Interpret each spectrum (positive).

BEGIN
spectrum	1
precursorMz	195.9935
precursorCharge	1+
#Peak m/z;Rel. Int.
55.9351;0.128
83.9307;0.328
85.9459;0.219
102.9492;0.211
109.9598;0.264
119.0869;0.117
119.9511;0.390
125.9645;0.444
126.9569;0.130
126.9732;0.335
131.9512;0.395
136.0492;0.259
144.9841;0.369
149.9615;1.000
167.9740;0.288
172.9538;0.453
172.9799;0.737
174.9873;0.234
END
Likely inorganic or metal-containing ion. RT = 0.1 min

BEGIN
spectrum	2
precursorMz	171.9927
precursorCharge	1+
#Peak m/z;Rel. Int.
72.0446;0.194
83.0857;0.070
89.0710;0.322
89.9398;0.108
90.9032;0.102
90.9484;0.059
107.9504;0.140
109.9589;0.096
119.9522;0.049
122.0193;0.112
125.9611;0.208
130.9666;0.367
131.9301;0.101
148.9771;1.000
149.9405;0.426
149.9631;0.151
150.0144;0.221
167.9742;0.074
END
Likely inorganic or metal-containing ion. RT = 0.1 min

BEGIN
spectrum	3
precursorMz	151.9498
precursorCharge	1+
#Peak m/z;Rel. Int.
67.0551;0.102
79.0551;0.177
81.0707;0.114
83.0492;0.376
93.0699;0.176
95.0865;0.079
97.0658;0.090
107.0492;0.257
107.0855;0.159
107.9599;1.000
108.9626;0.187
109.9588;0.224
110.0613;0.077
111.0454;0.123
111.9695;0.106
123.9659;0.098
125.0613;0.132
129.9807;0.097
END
Likely inorganic or metal-containing ion. This scan alone may not settle the call. RT = 0.1 min

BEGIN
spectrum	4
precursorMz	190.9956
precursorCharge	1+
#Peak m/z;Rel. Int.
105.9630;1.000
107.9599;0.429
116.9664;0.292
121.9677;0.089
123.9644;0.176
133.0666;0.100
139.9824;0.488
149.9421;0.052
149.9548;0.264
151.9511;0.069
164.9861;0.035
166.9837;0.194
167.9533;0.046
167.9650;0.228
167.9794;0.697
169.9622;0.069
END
Likely inorganic or metal-containing ion. RT = 0.2 min

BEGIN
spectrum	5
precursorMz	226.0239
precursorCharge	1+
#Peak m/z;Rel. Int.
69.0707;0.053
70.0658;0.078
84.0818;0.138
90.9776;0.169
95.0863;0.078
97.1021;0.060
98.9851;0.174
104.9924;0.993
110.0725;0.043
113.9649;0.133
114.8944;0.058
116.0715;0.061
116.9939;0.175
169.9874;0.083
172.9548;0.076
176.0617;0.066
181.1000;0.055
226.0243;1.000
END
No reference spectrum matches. Formula: undetermined. RT = 0.6 min

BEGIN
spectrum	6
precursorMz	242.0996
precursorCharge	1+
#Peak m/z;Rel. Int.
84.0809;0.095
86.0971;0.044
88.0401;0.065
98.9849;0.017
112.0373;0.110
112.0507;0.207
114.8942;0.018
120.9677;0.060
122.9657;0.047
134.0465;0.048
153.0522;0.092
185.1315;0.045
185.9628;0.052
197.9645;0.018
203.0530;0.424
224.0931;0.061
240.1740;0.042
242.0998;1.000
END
Best ion formula, uncertain: C9H17NNaO5+. This spectrum alone may not be enough to confirm it. RT = 0.7 min

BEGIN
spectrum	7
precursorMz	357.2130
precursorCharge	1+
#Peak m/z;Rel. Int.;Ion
70.0655;1.000;C4H8N+
71.0693;0.030;
72.0814;0.031;
84.0818;0.114;C5H10N+
86.0973;0.114;C5H12N+
127.0882;0.144;
129.0670;0.057;C5H9N2O2+
129.1037;0.040;
132.1033;0.089;C6H14NO2+
155.0818;0.498;C7H11N2O2+
156.0867;0.046;
198.1258;0.034;
209.0943;0.032;
226.1224;0.213;C15H16NO+ loss of CH13N3O4
244.1315;0.034;
260.1643;0.032;
357.2122;0.169;precursor
END
Ion C16H29N4O5+, likely [M+H]+ of C16H28N4O5; structure open. RT = 1.4 min

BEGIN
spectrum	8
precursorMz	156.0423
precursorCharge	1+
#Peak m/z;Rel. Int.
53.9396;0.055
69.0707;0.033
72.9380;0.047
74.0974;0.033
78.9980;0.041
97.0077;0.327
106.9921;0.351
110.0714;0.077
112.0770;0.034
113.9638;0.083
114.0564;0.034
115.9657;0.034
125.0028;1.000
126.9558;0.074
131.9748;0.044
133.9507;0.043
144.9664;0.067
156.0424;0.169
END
Best ion formula, uncertain: C8H7NNaO+. This ion alone may not settle the call. Some main peaks are unassigned, so the spectrum may be mixed. RT = 1.6 min

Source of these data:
Species: Mus musculus
Instrument: Q-Exactive
Preparation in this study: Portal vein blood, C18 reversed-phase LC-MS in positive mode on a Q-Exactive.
Run details: latitude and longitude as deposited: 32.84 N, 117.26 W; treatment: air (control); medium: high-fat diet; genotype: LDLR knockout; material: portal vein blood; time: 8 weeks; method: C18 reversed-phase, positive mode, Q-Exactive
Title: Mouse Blood Metabolites
